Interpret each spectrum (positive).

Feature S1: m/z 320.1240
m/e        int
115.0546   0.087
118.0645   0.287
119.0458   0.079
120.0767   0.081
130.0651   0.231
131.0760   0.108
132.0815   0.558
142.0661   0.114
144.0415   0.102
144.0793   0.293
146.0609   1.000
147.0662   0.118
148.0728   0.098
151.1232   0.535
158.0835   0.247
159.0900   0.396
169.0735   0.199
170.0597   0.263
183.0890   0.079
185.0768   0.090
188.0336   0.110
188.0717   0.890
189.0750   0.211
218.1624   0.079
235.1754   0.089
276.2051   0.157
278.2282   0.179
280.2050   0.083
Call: Composition C15H18N3O5+; not identified further. A better scan would help confirm this. It comes off at 3.0 min.

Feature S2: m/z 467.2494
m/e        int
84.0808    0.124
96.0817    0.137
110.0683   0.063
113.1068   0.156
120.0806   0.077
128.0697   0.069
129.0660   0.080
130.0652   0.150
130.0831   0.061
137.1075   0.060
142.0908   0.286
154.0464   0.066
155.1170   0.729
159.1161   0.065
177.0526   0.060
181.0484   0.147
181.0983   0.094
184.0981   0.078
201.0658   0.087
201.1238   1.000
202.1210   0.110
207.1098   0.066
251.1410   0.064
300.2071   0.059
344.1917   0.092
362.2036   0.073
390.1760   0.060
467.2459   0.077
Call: Fragments with one fitting formula: 159.1161 C12H15+, 137.1075 C8H13N2+, 130.0652 C9H8N+, 120.0806 C8H10N+, 113.1068 C6H13N2+, 84.0808 C5H10N+. It comes off at 3.0 min.

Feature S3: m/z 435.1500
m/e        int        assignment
88.0427    0.062
108.0548   0.068      C5H6N3+
110.0721   0.195
120.0839   0.073
130.0626   0.279
132.0773   0.108      C4H10N3O2+
138.0611   0.106
139.0424   0.084
144.0743   0.099
146.0587   0.312
151.0729   0.063
159.0930   0.590
166.0629   0.084
170.0735   0.073
185.0296   0.094
185.0572   0.207      C10H7N3O+•
187.0856   0.159      C11H11N2O+
188.0710   1.000      C11H10NO2+
189.0712   0.209
191.0692   0.147      C11H11O3+
202.1255   0.062
205.1057   0.116      C9H17O5+
210.0505   0.118      C8H8N3O4+
213.1223   0.078      C10H17N2O3+
223.0896   0.065
242.1184   0.069      C15H16NO2+
254.1657   0.061
304.1261   0.111
Call: Tentative composition C19H23N4O8+. It comes off at 3.0 min.
Possible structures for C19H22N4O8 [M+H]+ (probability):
- NC(CC(=O)O)C(=O)NC(CC(=O)O)C(=O)NC(Cc1c[nH]c2ccccc12)C(=O)O, p=22%
- NC(CC(C(=O)O)C(=O)O)C(=O)NCC(=O)NC(Cc1c[nH]c2ccccc12)C(=O)O (in silico), p=4%
- NC(CC(=O)O)C(=O)NC(Cc1c[nH]c2ccccc12)C(=O)NC(CC(=O)O)C(=O)O, p=3%
- NCC(=O)NC(CC(C(=O)O)C(=O)O)C(=O)NC(Cc1c[nH]c2ccccc12)C(=O)O (in silico), p=3%
- none of these, p=68%

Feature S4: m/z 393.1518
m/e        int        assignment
83.0621    0.079
96.0455    0.090
110.0705   0.122      C5H8N3+
130.0794   0.061
135.0245   0.059
136.0534   0.074
166.0456   0.053      C3H8N3O5+
166.1051   0.060
189.0669   0.056
191.0803   0.057      C10H11N2O2+
202.0884   0.055
204.0869   0.114
205.0952   0.056
211.0677   0.063      C4H11N4O6+
216.0890   1.000      C12H12N2O2+•
217.0908   0.239
217.1366   0.058
218.0996   0.061
230.1064   0.088
240.0882   0.471      C12H10N5O+
241.0852   0.117
246.0934   0.079
247.1071   0.092      C13H15N2O3+
251.1487   0.090      C12H19N4O2+
258.0931   0.107
268.0900   0.072
272.1121   0.065
300.1104   0.252
Call: [M+H]+ of C16H20N6O6; best candidate, uncertain: COC(=O)NC(C(=O)OC)C(O)Cc1c(C)nc2n(C)c3nc[nH]c3c(=O)n12. It comes off at 3.1 min.
Possible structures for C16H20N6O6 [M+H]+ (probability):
- COC(=O)NC(C(=O)OC)C(O)Cc1c(C)nc2n(C)c3nc[nH]c3c(=O)n12, p=50%
- none of these, p=50%

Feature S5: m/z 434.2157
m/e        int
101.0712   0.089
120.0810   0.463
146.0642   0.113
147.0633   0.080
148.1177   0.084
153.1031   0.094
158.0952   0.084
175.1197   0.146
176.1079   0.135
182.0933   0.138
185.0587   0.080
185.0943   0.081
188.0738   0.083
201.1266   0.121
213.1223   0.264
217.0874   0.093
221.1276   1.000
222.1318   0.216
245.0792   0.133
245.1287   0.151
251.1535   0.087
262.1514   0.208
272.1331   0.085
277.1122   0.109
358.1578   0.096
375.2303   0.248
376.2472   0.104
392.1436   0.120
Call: Fragments with one fitting formula: 120.0810 C8H10N+, 101.0712 C4H9N2O+. It comes off at 3.2 min.

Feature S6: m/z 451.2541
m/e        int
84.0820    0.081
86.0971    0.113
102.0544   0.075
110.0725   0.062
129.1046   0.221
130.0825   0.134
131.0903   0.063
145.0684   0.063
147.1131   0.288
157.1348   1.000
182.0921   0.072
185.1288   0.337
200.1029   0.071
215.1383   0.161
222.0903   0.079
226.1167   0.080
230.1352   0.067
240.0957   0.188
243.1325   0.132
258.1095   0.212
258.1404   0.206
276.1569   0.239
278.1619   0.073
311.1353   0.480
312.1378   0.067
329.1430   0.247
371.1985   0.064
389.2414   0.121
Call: Fragments with one fitting formula: 102.0544 C4H8NO2+, 86.0971 C5H12N+. It comes off at 3.2 min.

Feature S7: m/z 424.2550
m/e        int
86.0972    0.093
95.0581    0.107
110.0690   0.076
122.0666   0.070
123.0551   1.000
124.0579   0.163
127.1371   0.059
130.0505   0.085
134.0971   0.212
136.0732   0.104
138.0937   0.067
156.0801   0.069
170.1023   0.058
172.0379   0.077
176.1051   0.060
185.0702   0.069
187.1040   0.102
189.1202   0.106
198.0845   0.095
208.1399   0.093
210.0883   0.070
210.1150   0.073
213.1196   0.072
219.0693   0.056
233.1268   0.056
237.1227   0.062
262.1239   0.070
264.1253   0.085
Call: Fragments with one fitting formula: 170.1023 C6H12N5O+, 156.0801 C11H10N+, 134.0971 C9H12N+, 130.0505 C5H8NO3+, 86.0972 C5H12N+. It comes off at 3.2 min.

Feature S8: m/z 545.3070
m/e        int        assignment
96.0670    0.041
98.0610    0.050
116.0647   0.053
123.0553   0.138      C6H7N2O+
126.0584   0.106
154.0491   0.038
158.0949   0.043
171.1190   0.040
174.0588   0.037
184.1543   0.040      C8H18N5+
185.1003   0.048
195.1178   0.043
199.0642   0.038
204.1029   0.052
207.0660   0.042
213.1237   1.000      C10H17N2O3+
214.1279   0.154
219.0305   0.045
223.0734   0.051
236.1364   0.041
267.1178   0.041
269.0629   0.060      C8H9N6O5+
279.1456   0.040
310.1115   0.039
310.1783   0.691      C20H24NO2+
311.1807   0.107
314.1373   0.041      C18H20NO4+
373.2075   0.042      C16H29N4O6+
Call: C27H41N6O6+; most likely C27H40N6O6 as [M+H]+. No structure assigned. It comes off at 3.2 min.

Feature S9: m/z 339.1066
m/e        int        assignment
91.0550    0.143      C7H7+
107.0511   0.037
117.0343   0.121
119.0493   0.349      C8H7O+
129.0330   0.041      C9H5O+
132.0198   0.038
132.0805   0.057
134.0369   0.059
135.0439   0.075      C8H7O2+
136.0403   0.068
136.0740   0.051
144.0794   0.037
145.0287   0.733      C9H5O2+
146.0335   0.055
147.0439   0.494      C9H7O2+
149.0215   0.054
149.0586   0.279      C9H9O2+
157.0447   0.045
175.0402   0.921
176.0396   0.098
177.0537   0.701      C10H9O3+
178.0596   0.110
179.0701   0.138      C10H11O3+
194.0816   0.037
207.0650   1.000      C11H11O4+
208.0667   0.116
209.0657   0.048      C7H13O7+
251.0931   0.036
Call: C16H19O8+; most likely C16H18O8 as [M+H]+. No structure assigned. It comes off at 3.3 min.
Possible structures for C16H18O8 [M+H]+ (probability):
- COc1cc(C=CC(=O)OCC2OC(=O)CC2O)cc(OC)c1O (in silico), p=18%
- none of these, p=82%

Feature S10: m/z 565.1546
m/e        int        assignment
295.0612   0.448      C17H11O5+
307.0593   0.304      C18H11O5+
325.0705   0.606      C18H13O6+
326.0725   0.135
337.0698   0.507      C19H13O6+
338.0727   0.139
349.0721   0.486
351.0846   0.133      C20H15O6+
355.0814   0.163      C19H15O7+
361.0708   0.251
363.0870   0.172
379.0813   1.000
380.0841   0.221
391.0816   0.617
392.0858   0.144
397.0947   0.193      C14H21O13+
403.0822   0.226      C23H15O7+
409.0919   0.456
410.0959   0.163
415.0868   0.171      C17H19O12+
421.0945   0.158      C16H21O13+
427.1014   0.284      C22H19O9+
433.0932   0.323      C24H17O8+
439.1021   0.132      C23H19O9+
445.0939   0.137      C18H21O13+
457.1006   0.141
493.1106   0.149      C26H21O10+ (loss of H8O4)
511.1234   0.197      C26H23O11+ (loss of 3 H2O)
Call: Composition C26H29O14+; not identified further. Likely class: Flavonoids. It comes off at 3.3 min.

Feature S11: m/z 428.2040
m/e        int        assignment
82.0651    0.038
104.1071   0.331      C5H14NO+
106.0278   0.046      C6H4NO+
113.1098   0.034
116.0676   0.036
120.0855   0.059
124.0380   0.069      C6H6NO2+
124.9995   0.110      C2H6O4P+
125.0960   0.035
130.0626   0.073
159.0841   0.040
169.1322   0.051
171.1026   0.048
184.0735   1.000      C5H15NO4P+
185.0555   0.036
185.0755   0.050
190.0897   0.036
191.1185   0.044
199.0855   0.041
213.1585   0.040
215.1380   0.153
216.1393   0.038
227.1384   0.041
229.1246   0.040
235.1073   0.042      C10H20O4P+
244.1680   0.041      C16H22NO+
245.1418   0.070
411.1979   0.045
Call: Likely the lipid LPC 9:1;O2 (C17H34NO9P, [M+H]+). A better scan would help confirm this. It comes off at 3.4 min.

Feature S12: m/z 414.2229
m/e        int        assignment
84.0388    0.045
86.0964    0.157      C5H12N+
97.0681    0.044
104.1057   0.261      C5H14NO+
124.9998   0.210      C2H6O4P+
127.0489   0.053
130.0679   0.043
146.0599   0.049      C9H8NO+
147.0382   0.066
147.1154   0.066
149.1189   0.050
158.0931   0.078
159.1136   0.079
162.0557   0.074
175.1233   0.044
184.0731   1.000      C5H15NO4P+
186.0765   0.075
195.0126   0.046
199.0984   0.048
199.1777   0.049
201.0650   0.048
215.1177   0.092
224.1082   0.055
229.0612   0.060
229.1529   0.105
231.1550   0.077
232.1331   0.054      C14H18NO2+
253.1307   0.043
Call: Tentatively the lipid LPC 9:0;O (C17H36NO8P, [M+H]+). It comes off at 3.4 min.

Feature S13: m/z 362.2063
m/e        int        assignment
86.0966    0.038
91.0536    0.038
100.0765   0.100
103.0557   0.039
110.0722   0.036
116.0702   0.198      C5H10NO2+
117.0575   0.037
120.0805   1.000      C8H10N+
121.0839   0.093
131.0455   0.038
132.0501   0.030
162.0556   0.051
174.1246   0.035
175.1202   0.044
179.0404   0.028
190.1017   0.029
195.0825   0.031
201.1387   0.291      C13H17N2+
202.1198   0.074
223.1268   0.027
229.1353   0.049
230.1213   0.088
247.1469   0.193
263.1390   0.068      C14H19N2O3+ (loss of C5H9NO)
272.1808   0.037
273.1559   0.043
345.0540   0.028
345.1877   0.029
Call: Tentatively Val-Phe-Pro, CC(C)C(N)C(=O)NC(Cc1ccccc1)C(=O)N1CCCC1C(=O)O or a related isomer (C19H27N3O4, [M+H]+). Likely class: Carboxylic acids and derivatives. It comes off at 3.4 min.
Possible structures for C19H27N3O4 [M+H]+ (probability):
- Val-Phe-Pro, CC(C)C(N)C(=O)NC(Cc1ccccc1)C(=O)N1CCCC1C(=O)O, p=7%
- Phe-Val-Pro, CC(C)C(NC(=O)C(N)Cc1ccccc1)C(=O)N1CCCC1C(=O)O, p=5%
- none of these, p=88%

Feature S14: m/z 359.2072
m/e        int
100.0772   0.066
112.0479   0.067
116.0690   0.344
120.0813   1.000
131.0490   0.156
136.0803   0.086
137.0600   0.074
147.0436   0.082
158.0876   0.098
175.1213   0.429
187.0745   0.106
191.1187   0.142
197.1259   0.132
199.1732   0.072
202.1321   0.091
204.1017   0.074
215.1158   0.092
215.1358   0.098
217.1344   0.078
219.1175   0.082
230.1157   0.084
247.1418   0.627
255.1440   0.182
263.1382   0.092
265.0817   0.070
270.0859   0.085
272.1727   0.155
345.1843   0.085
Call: Fragments with one fitting formula: 120.0813 C8H10N+. It comes off at 3.4 min.

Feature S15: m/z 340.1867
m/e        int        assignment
84.0457    0.323
85.0393    0.056      C3H5N2O+
86.0946    0.153
95.0613    0.071
96.0480    0.071
107.0531   0.090
110.0695   0.118
113.0706   0.069      C5H9N2O+
116.0705   1.000      C5H10NO2+
117.0339   0.089      C8H5O+
117.0732   0.082
128.9841   0.060
145.0972   0.057      C6H13N2O2+
147.0465   0.064
149.0585   0.058      C9H9O2+
152.0806   0.065      C7H10N3O+
152.1037   0.086
158.1049   0.066
162.0566   0.075
170.0950   0.114      C12H12N+
171.0982   0.082
175.0721   0.065
177.0558   0.064
179.0780   0.055
183.1067   0.094
191.0805   0.059      C10H11N2O2+
197.1028   0.057
197.1311   0.264      C15H17+
Call: C16H26N3O5+; most likely C16H25N3O5 as [M+H]+. No structure assigned. It comes off at 3.4 min.
Possible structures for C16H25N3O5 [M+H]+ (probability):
- CCC(C)C(NC(=O)C1CCC(=O)N1)C(=O)N1CCCC1C(=O)O, p=15%
- CC(C)CC(NC(=O)C1CCC(=O)N1)C(=O)N1CCCC1C(=O)O, p=12%
- none of these, p=73%

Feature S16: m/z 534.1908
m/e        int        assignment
119.0483   0.061      C8H7O+
146.1667   0.370
147.0415   0.473      C7H5N3O+•
177.0528   0.105      C8H7N3O2+•
204.1012   1.000      C12H14NO2+
205.1054   0.147
207.0632   0.074
213.1227   0.157      C10H17N2O3+
220.0899   0.090      C11H14N3S+
221.1300   0.209      C9H21N2O2S+
240.1048   0.061      C12H18NO2S+
258.1148   0.088      C12H20NO3S+
275.1784   0.427
276.1820   0.142
292.1619   0.068
292.1994   0.430
363.0906   0.076      C18H19O6S+
364.0840   0.066      C17H18NO6S+
379.0854   0.206      C18H19O7S+
391.0725   0.124      C18H17NO7S+•
409.0893   0.109
417.1082   0.058      C20H21N2O6S+
427.0923   0.157
433.0974   0.076
450.6731   0.069
451.1052   0.075
463.1007   0.127      C20H21N3O8S+•
531.2543   0.061
Call: C25H32N3O8S+; most likely C25H31N3O8S as [M+H]+. No structure assigned. It comes off at 3.5 min.
Possible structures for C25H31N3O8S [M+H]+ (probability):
- O=C(C=Cc1ccc(O)cc1)NCCCCNCCCNC(=O)C=Cc1ccc(O)c(OS(=O)(=O)O)c1 (in silico), p=12%
- O=C(C=Cc1ccc(O)cc1)NCCCCNCCCNC(=O)C=Cc1ccc(OS(=O)(=O)O)c(O)c1 (in silico), p=5%
- none of these, p=83%

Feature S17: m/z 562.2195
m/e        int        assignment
89.0357    0.023
104.1058   0.024
123.1127   0.021
145.0309   0.087      C6H9O2S+
146.0314   0.027
149.0599   0.031
162.0549   0.084      C9H8NO2+
172.0388   0.028
177.0547   1.000      C10H9O3+
178.0593   0.133
205.0661   0.044
248.1342   0.031
265.1545   0.313      C14H21N2O3+
266.1589   0.022
267.1602   0.021
291.1299   0.025
322.2179   0.021
325.0705   0.023
337.0821   0.024
349.0677   0.025
379.0805   0.026
391.0819   0.048
397.0928   0.023
409.0898   0.028
427.1002   0.025
433.0799   0.022
457.1181   0.021
471.1813   0.021
Call: C27H36N3O8S+; most likely C27H35N3O8S as [M+H]+. No structure assigned. Likely class: Cinnamic acids and derivatives. It comes off at 3.5 min.
Possible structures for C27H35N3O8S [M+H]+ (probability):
- COc1cc(C=CC(=O)NCCCCNC(=O)CC(SCC(N)C(=O)O)c2ccc(O)c(OC)c2)ccc1O (in silico), p=17%
- none of these, p=83%

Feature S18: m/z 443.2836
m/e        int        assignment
86.0965    0.150      C5H12N+
116.0742   0.087
119.0474   0.097
136.0748   0.178      C8H10NO+
140.1057   0.088
143.0965   0.080
143.1221   0.120
145.0277   0.094      C9H5O2+
149.0609   0.140
149.0928   0.081
172.0950   0.091
177.0536   0.469      C10H9O3+
178.0558   0.086
179.0670   0.113
181.0694   0.081      C6H13O6+
184.0742   0.097
187.1445   1.000      C9H19N2O2+
188.1447   0.089
198.0809   0.102
198.1238   0.092      C9H16N3O2+
201.1220   0.125      C9H17N2O3+
205.1384   0.084
206.1209   0.329
207.1223   0.096
215.1400   0.195      C13H17N3+•
219.1433   0.081      C8H19N4O3+
228.0971   0.098      C9H14N3O4+
229.1543   0.201      C11H21N2O3+
Call: Tentative composition C21H39N4O6+. A better scan would help confirm this. It comes off at 3.5 min.

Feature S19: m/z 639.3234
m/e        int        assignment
116.0721   0.504
120.0815   0.333      C8H10N+
153.0197   0.123
199.1418   0.098
211.1426   0.077      C11H19N2O2+
251.1398   0.145      C13H19N2O3+
253.1545   0.084      C13H21N2O3+
263.1410   1.000
264.1419   0.187
265.1548   0.477      C14H21N2O3+
266.1613   0.134      C14H22N2O3+•
269.1577   0.077
279.1337   0.289      C14H19N2O4+
281.1455   0.139      C9H21N4O6+
293.1496   0.409      C15H21N2O4+
294.1519   0.149
295.1652   0.767      C15H23N2O4+
296.1726   0.133      C15H24N2O4+•
303.0859   0.114
313.1729   0.307
323.1603   0.636      C16H23N2O5+
324.1618   0.108
331.1864   0.198      C15H27N2O6+
359.1820   0.109      C16H27N2O7+
440.2180   0.234      C26H32O6+•
441.2246   0.085
470.2277   0.126
471.2319   0.077      C22H35N2O9+
Call: Tentative composition C30H47N4O11+. It comes off at 3.5 min.
Possible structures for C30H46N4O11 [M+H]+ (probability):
- CC(C)CC(NC(=O)C(NCC(=O)C(O)C(O)C(O)CO)C(C)O)C(=O)NC(Cc1ccccc1)C(=O)N1CCCC1C(=O)O (in silico), p=11%
- CCC(C)C(NC(=O)C(NCC(=O)C(O)C(O)C(O)CO)C(C)O)C(=O)NC(Cc1ccccc1)C(=O)N1CCCC1C(=O)O (in silico), p=6%
- none of these, p=83%

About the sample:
Source: Mus musculus
Acquired on: maXis
Preparation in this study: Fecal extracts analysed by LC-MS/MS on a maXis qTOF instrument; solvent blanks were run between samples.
Sample metadata: method: maXis qTOF, LC-MS/MS; treatment: antibiotics (ampicillin, vancomycin, neomycin, metronidazole) and bile acid gavage; material: feces
Dataset: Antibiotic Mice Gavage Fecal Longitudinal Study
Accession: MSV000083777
